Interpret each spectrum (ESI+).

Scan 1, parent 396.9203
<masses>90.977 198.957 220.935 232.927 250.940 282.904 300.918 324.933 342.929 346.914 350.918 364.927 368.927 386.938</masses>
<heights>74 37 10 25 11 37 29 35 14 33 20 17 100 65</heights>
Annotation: Likely inorganic or metal-containing ion. Confidence 0.65. RT = 0.6 min

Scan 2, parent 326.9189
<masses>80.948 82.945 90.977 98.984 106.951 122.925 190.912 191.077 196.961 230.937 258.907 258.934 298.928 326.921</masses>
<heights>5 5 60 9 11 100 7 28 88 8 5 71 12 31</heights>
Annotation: Likely inorganic or metal-containing ion. Confidence 0.80. RT = 0.6 min

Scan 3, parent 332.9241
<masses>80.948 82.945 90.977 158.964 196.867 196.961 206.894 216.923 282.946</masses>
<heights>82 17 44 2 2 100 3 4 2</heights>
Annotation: Likely inorganic or metal-containing ion. Confidence 0.80. RT = 0.6 min

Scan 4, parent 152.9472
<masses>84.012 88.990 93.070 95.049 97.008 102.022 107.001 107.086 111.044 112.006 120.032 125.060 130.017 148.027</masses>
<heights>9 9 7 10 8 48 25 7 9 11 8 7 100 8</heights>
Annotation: Not annotated. RT = 0.6 min

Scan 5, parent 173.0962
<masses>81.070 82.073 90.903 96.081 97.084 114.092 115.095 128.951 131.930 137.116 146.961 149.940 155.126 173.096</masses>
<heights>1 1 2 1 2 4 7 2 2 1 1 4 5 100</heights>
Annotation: The ion is C12H13O+. Another ion of the same compound would help confirm this. RT = 0.7 min

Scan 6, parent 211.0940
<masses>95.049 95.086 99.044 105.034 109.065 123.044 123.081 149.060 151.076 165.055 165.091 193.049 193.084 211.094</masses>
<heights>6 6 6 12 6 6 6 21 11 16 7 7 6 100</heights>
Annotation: Ion formula probably C9H16NaO4+. Another ion of the same compound would help confirm this. Confidence 0.61. RT = 0.7 min.
Peak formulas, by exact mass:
  95.049: C6H7O+
  95.086: C7H11+
  99.044: C5H7O2+
  105.034: C7H5O+
  109.065: C7H9O+
  123.044: C7H7O2+
  151.076: C9H11O2+
  193.084: C9H14NaO3+
  211.094: C9H16NaO4+ (precursor)

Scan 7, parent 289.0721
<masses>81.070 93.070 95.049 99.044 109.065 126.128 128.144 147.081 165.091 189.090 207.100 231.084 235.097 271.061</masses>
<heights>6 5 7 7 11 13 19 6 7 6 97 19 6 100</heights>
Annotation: Ion formula probably C10H18NaO6S+. Another ion of the same compound would help confirm this. Confidence 0.78. RT = 0.7 min.
Peak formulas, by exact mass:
  81.070: C6H9+
  93.070: C7H9+
  95.049: C6H7O+
  99.044: C5H7O2+
  109.065: C7H9O+
  147.081: C10H11O+
  207.100: C10H16NaO3+
  231.084: C8H16NaO6+
  271.061: C10H16NaO5S+

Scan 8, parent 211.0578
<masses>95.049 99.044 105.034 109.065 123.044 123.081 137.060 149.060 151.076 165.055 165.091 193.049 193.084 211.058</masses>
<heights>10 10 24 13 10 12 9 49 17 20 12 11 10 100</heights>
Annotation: The ion is C8H12NaO5+. Another ion of the same compound would help confirm this. RT = 0.7 min

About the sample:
Source given for the study: environmental samples
Instrument: Q Exactive
Study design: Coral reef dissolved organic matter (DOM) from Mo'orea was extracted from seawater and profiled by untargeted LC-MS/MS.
Material: seawater DOM (PPL extract)
Method: Q Exactive LC-MS/MS, PPL extract
Setting: coral reef, Mo'orea
Project: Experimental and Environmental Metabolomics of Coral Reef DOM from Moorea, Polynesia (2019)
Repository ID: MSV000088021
